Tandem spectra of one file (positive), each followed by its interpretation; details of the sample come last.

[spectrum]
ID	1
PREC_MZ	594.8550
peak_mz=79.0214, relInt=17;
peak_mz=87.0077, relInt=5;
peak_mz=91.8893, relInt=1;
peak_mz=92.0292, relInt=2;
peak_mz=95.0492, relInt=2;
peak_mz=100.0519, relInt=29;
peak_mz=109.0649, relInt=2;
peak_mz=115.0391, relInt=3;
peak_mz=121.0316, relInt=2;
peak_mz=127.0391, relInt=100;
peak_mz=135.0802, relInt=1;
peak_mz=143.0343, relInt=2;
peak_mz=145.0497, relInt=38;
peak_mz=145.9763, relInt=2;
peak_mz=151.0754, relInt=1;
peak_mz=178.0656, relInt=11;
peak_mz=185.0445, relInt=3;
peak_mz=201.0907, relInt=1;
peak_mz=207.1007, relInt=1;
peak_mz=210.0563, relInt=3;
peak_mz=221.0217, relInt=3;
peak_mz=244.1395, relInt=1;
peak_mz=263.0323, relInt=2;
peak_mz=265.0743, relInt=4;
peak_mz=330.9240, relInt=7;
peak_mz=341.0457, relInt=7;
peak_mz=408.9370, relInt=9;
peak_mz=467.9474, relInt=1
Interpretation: Small ions: 145.0497 C6H9O4+, 127.0391 C6H7O3+, 87.0077 C3H3O3+. No formula scored well. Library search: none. Eluted at 6.2 min.

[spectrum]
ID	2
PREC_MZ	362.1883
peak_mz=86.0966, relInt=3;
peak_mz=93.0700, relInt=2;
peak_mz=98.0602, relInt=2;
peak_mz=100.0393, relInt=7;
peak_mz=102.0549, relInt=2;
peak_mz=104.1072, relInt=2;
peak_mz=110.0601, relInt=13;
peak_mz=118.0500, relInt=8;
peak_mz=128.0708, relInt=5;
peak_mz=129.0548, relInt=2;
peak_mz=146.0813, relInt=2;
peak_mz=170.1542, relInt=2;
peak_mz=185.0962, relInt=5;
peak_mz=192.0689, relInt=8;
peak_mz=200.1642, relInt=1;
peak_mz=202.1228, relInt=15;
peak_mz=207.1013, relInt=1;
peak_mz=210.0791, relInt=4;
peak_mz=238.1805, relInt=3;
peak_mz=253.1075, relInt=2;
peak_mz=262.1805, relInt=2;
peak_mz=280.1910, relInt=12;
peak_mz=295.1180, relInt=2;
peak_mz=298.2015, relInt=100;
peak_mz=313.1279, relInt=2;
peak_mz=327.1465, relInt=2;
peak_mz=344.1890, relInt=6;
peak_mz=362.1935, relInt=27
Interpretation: Small ions: 118.0500 C4H8NO3+, 110.0601 C6H8NO+, 100.0393 C4H6NO2+. No formula scored well. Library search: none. Eluted at 6.0 min.

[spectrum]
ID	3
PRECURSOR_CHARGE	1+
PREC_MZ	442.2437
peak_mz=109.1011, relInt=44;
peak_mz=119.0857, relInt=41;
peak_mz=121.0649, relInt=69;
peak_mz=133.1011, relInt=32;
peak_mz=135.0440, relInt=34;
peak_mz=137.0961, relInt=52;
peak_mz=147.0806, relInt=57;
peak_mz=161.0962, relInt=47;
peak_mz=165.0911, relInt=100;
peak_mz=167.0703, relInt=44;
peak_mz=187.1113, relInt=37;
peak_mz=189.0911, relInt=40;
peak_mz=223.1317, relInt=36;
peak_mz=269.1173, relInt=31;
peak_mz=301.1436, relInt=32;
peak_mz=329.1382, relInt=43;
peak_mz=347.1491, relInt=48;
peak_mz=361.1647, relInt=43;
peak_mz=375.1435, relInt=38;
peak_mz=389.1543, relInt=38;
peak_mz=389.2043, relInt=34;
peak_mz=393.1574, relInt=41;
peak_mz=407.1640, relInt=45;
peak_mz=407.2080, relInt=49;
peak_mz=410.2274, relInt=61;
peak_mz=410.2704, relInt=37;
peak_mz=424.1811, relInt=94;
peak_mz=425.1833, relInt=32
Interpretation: Neutral losses: H2O + NH3 to 407.2080. Fragment formulas: 347.1491 C19H23O6+, 165.0911 C10H13O2+, 161.0962 C11H13O+, 147.0806 C10H11O+, 137.0961 C9H13O+, 121.0649 C8H9O+. Ion formula probably C22H36NO8+. (p = 0.79). Eluted at 6.1 min.

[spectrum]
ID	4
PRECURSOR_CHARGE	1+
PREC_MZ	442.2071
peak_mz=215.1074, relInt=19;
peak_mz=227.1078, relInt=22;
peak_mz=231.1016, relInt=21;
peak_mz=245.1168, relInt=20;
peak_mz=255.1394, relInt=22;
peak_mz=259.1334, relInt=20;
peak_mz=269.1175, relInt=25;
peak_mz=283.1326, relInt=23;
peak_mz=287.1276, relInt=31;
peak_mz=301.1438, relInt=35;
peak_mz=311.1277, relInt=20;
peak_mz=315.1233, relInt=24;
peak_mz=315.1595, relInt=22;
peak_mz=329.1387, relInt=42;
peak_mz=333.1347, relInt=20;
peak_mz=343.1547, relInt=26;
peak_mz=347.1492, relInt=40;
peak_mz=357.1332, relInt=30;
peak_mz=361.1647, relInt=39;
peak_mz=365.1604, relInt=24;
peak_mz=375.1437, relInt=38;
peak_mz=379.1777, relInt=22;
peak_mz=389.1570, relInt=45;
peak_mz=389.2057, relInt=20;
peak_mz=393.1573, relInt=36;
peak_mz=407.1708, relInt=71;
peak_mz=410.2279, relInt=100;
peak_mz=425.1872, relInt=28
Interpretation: Neutral losses: H2O + NH3 to 407.1708. Assigned ions: 407.1708 C21H27O8+, 375.1437 C20H23O7+, 361.1647 C20H25O6+, 347.1492 C19H23O6+, 329.1387 C19H21O5+, 301.1438 C18H21O4+. C21H32NO9+; most likely C21H28O9 as [M+NH4]+. No structure assigned. (p = 0.91). Eluted at 6.1 min.

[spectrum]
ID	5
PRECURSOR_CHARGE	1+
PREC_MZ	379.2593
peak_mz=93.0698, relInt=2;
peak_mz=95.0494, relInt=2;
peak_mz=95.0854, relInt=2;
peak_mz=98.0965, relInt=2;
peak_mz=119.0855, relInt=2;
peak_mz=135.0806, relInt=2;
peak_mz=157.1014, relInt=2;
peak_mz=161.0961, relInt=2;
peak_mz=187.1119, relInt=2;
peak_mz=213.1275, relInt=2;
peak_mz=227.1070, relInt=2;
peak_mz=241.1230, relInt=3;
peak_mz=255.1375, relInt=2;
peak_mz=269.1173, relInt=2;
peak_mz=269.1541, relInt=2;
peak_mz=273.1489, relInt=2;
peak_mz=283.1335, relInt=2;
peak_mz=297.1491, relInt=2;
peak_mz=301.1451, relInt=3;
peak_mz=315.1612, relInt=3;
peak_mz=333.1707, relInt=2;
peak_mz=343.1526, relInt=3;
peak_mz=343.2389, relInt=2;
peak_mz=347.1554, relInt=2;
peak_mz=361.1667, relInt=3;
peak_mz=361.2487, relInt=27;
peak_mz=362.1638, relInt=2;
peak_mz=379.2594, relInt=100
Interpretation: Neutral losses: H2O to 361.2487. Main product ions: 361.2487 C21H33N2O3+, 187.1119 C13H15O+, 161.0961 C11H13O+, 135.0806 C9H11O+, 95.0494 C6H7O+, 93.0698 C7H9+. Ion formula probably C21H35N2O4+. (p = 0.72). Eluted at 5.9 min.

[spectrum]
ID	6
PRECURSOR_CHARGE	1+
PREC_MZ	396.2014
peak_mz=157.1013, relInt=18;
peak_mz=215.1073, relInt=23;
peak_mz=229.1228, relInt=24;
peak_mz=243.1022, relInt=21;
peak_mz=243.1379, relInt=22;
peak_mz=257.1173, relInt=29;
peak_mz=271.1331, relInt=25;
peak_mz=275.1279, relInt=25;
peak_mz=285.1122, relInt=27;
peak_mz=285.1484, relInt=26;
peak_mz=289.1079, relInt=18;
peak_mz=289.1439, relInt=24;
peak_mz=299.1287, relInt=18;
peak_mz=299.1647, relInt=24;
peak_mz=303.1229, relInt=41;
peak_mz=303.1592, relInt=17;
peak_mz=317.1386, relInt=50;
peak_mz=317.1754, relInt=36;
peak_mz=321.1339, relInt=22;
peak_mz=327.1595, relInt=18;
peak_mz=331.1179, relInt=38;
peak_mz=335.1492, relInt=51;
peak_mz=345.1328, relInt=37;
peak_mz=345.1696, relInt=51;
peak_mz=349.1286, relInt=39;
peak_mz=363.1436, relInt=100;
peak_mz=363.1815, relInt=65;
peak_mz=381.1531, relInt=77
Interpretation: Fragment formulas: 335.1492 C18H23O6+, 317.1386 C18H21O5+. C20H30NO7+; most likely C20H26O7 as [M+NH4]+. No structure assigned. (p = 0.85). Eluted at 5.8 min.

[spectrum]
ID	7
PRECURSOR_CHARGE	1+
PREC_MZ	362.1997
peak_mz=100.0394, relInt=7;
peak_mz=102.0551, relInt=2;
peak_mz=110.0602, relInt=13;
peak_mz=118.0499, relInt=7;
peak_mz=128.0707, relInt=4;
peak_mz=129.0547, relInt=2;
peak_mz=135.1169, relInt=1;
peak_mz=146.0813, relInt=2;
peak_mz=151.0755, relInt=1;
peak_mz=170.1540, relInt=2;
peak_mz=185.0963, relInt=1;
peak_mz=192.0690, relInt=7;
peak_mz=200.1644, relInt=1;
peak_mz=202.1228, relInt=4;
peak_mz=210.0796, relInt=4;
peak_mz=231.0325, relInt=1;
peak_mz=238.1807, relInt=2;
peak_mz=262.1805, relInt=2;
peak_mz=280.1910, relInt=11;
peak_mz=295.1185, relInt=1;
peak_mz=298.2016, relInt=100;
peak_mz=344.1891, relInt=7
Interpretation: Candidate ion formulas, none certain: C17H32NO5S+ 0.90. The first would be C17H31NO5S as [M+H]+. Assuming C17H32NO5S+: fragment formulas: 298.2016 C16H28NO4+, 280.1910 C16H26NO3+, 192.0690 C7H14NO3S+, 118.0499 C4H8NO3+, 110.0602 C6H8NO+, 100.0394 C4H6NO2+. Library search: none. Eluted at 6.0 min.

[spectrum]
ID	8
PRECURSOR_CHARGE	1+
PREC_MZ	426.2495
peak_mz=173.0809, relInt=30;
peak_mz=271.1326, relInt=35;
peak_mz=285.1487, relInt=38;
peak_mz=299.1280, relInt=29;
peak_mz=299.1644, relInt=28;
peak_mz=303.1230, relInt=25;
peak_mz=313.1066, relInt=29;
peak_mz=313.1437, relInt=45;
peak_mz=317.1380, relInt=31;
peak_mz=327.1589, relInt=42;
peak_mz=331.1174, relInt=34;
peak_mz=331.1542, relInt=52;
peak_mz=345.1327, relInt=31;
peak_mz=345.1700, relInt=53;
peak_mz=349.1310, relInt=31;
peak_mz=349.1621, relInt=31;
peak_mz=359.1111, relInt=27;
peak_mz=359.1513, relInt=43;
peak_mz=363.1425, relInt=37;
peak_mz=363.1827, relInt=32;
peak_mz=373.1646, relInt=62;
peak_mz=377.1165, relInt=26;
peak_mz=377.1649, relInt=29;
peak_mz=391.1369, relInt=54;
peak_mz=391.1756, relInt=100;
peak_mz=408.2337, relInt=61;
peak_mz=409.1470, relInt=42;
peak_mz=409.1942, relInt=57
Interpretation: Small ions: 173.0809 C8H13O4+. No formula scored well. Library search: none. Eluted at 6.0 min.

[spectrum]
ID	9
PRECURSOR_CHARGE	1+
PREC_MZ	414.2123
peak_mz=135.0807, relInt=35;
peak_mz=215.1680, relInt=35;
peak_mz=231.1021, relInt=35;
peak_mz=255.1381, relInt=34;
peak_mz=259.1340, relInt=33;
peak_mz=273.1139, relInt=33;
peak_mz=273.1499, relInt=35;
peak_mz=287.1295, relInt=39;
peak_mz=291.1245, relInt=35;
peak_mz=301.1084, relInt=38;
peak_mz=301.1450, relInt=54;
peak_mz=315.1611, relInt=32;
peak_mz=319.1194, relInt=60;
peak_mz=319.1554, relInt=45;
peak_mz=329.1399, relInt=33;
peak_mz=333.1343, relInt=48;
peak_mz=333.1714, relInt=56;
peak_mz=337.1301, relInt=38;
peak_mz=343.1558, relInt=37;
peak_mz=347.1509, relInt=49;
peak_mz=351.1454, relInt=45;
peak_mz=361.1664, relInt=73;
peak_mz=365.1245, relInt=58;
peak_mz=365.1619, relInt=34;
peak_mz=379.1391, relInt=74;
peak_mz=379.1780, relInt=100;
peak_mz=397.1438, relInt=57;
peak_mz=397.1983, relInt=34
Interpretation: Assigned ions: 333.1343 C18H21O6+, 255.1381 C17H19O2+, 135.0807 C9H11O+. C20H32NO8+; most likely C20H28O8 as [M+NH4]+. No structure assigned. Eluted at 5.8 min.

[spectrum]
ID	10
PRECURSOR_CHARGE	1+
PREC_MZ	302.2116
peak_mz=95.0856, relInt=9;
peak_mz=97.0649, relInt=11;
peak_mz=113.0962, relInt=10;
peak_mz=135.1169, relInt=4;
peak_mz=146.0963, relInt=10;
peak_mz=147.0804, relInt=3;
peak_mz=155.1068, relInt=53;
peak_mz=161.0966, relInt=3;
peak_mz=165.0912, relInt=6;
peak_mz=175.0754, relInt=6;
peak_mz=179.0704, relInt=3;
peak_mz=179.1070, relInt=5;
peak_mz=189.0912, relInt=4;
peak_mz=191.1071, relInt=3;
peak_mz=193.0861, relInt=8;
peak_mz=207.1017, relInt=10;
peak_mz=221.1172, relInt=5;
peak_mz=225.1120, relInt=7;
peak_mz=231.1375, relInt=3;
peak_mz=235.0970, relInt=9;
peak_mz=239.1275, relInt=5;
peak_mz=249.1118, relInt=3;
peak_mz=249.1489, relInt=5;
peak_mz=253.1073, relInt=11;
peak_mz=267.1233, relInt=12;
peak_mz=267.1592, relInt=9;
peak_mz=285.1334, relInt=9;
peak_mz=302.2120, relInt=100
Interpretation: Peaks explained: 155.1068 C9H15O2+, 146.0963 C10H12N+, 113.0962 C7H13O+, 97.0649 C6H9O+. Ion formula probably C19H28NO2+. (p = 0.72). Eluted at 6.1 min.

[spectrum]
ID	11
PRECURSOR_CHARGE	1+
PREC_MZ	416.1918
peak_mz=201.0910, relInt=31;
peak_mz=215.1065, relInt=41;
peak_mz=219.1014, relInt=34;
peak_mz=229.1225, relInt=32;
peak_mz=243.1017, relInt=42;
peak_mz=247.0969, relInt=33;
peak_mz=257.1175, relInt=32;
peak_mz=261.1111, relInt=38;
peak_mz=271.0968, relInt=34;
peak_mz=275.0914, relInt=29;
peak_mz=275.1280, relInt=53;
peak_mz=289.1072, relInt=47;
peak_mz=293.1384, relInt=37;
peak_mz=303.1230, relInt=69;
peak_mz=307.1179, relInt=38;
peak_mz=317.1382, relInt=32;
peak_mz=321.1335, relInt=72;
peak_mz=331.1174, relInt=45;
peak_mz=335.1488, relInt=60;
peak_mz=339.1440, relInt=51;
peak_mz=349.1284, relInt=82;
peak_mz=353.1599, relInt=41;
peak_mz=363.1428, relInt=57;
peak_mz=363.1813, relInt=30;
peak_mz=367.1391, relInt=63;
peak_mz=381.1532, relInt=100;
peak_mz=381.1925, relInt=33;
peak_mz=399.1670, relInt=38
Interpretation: Fragment formulas: 367.1391 C18H23O8+, 349.1284 C18H21O7+, 335.1488 C18H23O6+, 321.1335 C17H21O6+, 303.1230 C17H19O5+, 275.1280 C16H19O4+. C19H30NO9+; most likely C19H26O9 as [M+NH4]+. No structure assigned. (p = 0.98). Eluted at 5.9 min.

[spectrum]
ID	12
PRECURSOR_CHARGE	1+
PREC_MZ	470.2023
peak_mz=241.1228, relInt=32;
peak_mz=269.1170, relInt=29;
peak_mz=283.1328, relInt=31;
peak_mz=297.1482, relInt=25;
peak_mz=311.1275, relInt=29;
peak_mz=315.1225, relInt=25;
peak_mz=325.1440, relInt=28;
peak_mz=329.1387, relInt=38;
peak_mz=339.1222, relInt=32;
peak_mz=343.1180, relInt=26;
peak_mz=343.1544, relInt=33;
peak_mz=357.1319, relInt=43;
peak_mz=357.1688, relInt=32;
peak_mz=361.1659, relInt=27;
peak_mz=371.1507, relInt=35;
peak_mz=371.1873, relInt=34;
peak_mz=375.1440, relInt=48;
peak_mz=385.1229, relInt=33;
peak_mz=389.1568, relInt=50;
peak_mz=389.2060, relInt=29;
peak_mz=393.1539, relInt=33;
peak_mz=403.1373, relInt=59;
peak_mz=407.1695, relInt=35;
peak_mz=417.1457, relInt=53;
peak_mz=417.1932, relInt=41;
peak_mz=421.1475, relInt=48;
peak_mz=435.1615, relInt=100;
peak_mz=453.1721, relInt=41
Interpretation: Fragment formulas: 407.1695 C21H27O8+, 393.1539 C20H25O8+, 375.1440 C20H23O7+, 343.1544 C20H23O5+, 339.1222 C20H19O5+, 329.1387 C19H21O5+. C22H32NO10+; most likely C22H28O10 as [M+NH4]+. No structure assigned. Eluted at 5.8 min.

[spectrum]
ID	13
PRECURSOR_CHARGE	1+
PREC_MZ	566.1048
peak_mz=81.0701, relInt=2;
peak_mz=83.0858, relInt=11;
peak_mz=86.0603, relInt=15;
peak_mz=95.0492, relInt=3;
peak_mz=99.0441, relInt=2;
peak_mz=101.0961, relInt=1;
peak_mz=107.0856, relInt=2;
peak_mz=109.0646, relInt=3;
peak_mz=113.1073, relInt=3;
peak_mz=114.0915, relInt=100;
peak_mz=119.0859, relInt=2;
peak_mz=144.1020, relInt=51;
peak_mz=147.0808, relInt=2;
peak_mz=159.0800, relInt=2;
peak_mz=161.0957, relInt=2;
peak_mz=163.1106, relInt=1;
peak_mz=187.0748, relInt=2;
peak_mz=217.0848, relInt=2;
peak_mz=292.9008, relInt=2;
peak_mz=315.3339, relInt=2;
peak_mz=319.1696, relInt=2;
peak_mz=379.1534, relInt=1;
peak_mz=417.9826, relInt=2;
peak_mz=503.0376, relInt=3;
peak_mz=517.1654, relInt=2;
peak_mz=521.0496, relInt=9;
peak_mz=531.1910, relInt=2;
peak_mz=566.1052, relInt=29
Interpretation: Small ions: 144.1020 C7H14NO2+, 114.0915 C6H12NO+, 86.0603 C4H8NO+, 83.0858 C6H11+. No formula scored well. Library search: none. Eluted at 6.0 min.

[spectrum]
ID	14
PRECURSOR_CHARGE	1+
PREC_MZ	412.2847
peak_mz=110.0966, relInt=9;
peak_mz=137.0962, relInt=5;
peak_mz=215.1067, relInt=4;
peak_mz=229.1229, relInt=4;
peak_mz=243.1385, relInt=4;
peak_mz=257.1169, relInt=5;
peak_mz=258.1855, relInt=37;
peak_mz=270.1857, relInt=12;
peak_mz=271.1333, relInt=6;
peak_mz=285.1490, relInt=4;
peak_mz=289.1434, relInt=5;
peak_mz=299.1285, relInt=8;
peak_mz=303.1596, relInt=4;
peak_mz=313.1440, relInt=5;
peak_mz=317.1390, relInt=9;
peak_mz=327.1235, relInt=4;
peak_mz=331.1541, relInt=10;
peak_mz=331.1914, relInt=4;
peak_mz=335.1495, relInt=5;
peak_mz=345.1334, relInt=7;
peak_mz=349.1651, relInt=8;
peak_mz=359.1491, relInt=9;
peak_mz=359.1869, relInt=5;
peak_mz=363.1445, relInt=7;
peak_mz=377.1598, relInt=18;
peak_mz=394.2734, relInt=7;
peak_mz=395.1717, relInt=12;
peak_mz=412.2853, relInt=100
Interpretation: Neutral losses: H2O to 394.2734. Fragments: 270.1857 C18H24NO+, 258.1855 C17H24NO+, 110.0966 C7H12N+. Composition C26H38NO3+; not identified further. Eluted at 6.1 min.

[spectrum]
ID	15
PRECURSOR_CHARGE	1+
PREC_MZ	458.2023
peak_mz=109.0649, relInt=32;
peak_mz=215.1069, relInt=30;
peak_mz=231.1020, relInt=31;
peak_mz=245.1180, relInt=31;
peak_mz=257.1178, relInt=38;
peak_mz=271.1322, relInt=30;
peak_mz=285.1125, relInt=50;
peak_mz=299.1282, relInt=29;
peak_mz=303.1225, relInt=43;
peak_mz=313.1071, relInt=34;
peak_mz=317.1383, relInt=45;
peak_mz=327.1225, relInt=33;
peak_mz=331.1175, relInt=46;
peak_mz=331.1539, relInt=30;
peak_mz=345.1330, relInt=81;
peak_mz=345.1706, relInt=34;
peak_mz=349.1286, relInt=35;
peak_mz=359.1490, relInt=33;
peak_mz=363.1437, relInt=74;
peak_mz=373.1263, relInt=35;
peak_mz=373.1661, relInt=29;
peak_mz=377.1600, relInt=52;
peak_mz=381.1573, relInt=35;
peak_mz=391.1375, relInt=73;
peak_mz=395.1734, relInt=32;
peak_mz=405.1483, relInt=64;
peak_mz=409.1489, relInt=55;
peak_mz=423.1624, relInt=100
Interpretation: Fragment formulas: 409.1489 C20H25O9+, 377.1600 C20H25O7+, 363.1437 C19H23O7+, 345.1330 C19H21O6+, 331.1175 C18H19O6+, 317.1383 C18H21O5+. C21H32NO10+; most likely C21H28O10 as [M+NH4]+. No structure assigned. (p = 0.94). Eluted at 6.0 min.

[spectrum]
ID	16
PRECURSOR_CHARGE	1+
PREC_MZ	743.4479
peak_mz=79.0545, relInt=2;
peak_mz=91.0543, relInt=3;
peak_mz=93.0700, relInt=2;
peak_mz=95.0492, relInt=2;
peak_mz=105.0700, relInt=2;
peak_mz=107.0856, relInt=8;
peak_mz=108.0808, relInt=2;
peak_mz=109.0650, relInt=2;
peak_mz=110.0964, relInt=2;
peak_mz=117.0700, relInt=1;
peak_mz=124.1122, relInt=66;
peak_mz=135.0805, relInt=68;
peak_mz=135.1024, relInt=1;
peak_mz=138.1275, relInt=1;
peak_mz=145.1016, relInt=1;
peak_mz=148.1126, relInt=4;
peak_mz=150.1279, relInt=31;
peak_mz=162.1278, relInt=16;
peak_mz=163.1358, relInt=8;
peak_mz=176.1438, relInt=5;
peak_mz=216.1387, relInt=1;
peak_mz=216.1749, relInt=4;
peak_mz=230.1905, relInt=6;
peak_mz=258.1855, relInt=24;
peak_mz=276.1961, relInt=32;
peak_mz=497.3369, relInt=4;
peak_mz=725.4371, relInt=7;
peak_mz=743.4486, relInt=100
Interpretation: Neutral losses: H2O to 725.4371. Candidate ion formulas, none certain: C41H63N2O10+ 0.58. The first would be C41H62N2O10 as [M+H]+. Assuming C41H63N2O10+: peaks explained: 276.1961 C17H26NO2+, 135.0805 C9H11O+, 124.1122 C8H14N+. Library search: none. Eluted at 6.1 min.

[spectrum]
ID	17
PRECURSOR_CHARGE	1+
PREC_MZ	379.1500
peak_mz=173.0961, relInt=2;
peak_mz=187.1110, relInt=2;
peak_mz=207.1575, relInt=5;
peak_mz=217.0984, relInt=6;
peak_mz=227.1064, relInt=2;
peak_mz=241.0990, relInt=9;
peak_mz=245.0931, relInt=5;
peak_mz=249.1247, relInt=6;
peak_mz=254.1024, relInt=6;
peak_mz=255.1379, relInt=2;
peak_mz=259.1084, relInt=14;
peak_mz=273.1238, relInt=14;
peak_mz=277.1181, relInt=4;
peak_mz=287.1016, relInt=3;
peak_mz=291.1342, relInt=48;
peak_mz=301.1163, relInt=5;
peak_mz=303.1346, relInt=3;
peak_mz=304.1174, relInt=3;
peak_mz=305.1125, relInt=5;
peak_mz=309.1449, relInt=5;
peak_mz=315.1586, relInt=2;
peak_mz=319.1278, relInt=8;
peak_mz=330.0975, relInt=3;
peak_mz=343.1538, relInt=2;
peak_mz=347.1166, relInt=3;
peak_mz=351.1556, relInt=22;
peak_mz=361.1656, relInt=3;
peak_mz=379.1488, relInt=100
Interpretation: Neutral losses: CO to 351.1556, C2H4O2 to 319.1278. Fragment formulas: 351.1556 C17H23N2O6+, 291.1342 C15H19N2O4+, 273.1238 C15H17N2O3+, 259.1084 C14H15N2O3+, 254.1024 C12H16NO5+, 245.0931 C13H13N2O3+. Ion formula probably C18H23N2O7+. (p = 0.89). Eluted at 5.8 min.

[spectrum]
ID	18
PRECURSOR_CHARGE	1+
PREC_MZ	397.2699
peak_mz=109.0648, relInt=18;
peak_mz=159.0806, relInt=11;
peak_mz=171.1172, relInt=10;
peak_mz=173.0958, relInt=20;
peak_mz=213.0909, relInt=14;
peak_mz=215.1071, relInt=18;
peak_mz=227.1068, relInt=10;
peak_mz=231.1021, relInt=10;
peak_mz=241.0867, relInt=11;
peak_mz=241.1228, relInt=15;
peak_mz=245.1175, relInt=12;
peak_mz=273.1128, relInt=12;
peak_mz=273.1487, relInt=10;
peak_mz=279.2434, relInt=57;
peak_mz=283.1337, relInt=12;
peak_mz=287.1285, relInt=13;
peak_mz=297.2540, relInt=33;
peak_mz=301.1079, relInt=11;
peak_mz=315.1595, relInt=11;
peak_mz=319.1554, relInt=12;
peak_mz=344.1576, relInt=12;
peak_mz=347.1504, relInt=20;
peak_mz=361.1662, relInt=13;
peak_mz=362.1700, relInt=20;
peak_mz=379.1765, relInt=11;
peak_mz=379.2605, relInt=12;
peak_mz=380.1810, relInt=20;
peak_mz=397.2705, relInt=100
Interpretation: Neutral losses: H2O to 379.2605. Ion formula probably C21H37N2O5+. Eluted at 5.7 min.

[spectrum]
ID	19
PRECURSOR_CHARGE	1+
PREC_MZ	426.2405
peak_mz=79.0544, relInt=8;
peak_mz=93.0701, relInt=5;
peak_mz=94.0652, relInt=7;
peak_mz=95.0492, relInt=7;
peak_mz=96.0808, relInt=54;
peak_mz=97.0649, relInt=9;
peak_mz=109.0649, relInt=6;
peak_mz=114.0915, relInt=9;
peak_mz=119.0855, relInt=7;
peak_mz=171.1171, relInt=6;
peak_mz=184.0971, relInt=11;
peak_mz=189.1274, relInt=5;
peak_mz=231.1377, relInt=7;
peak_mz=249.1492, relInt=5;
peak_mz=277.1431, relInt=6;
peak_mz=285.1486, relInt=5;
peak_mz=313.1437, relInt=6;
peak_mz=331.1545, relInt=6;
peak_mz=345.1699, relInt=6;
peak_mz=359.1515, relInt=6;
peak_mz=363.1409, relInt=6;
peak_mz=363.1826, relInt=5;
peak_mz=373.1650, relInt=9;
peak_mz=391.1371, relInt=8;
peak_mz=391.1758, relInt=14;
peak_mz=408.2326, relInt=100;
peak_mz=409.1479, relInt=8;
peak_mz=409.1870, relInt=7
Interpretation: Small ions: 119.0855 C9H11+, 114.0915 C6H12NO+, 109.0649 C7H9O+, 97.0649 C6H9O+, 96.0808 C6H10N+, 95.0492 C6H7O+, 94.0652 C6H8N+, 79.0544 C6H7+. No formula scored well. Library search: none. Eluted at 6.0 min.

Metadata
Source given for the study: Ocean Environmental Samples
Acquired on: Q Exactive
Method: Q Exactive LC-MS
Title: 220420 PlumesBlooms EnvMetabOrbi
